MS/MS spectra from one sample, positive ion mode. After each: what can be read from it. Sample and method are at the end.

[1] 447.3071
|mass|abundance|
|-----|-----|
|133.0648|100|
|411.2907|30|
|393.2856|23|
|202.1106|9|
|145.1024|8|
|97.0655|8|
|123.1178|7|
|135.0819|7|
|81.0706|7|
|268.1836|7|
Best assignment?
Tentative composition C27H43O5+. This scan alone may not settle the call. (p = 0.72). It comes off at 4.6 min.
Peak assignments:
  81.0706: C6H9+
  97.0655: C6H9O+
  123.1178: C9H15+
  133.0648: C9H9O+
  411.2907: C27H39O3+ loss of 2 H2O

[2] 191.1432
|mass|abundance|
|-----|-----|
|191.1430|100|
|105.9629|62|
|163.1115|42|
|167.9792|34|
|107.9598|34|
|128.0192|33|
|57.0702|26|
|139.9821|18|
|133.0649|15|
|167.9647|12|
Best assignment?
Ion formula C13H19O+; adduct and structure open. This scan alone may not settle the call. Some main peaks are unassigned, so the spectrum may be mixed. It comes off at 4.7 min.

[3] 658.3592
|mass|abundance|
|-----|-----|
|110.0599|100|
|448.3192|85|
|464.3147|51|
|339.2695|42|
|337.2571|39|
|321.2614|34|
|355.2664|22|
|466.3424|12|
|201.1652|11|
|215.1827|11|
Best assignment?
No confident formula. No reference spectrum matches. It comes off at 4.7 min.

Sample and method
Sample origin: Homo sapiens
Mass spectrometer: Q Exactive
Preparation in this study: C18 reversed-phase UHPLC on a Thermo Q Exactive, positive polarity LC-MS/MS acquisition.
Method: C18 RP-UHPLC, positive mode, Q Exactive
Material: blood plasma
Data set: ONR HumanStudy
Keywords: Sleep
MassIVE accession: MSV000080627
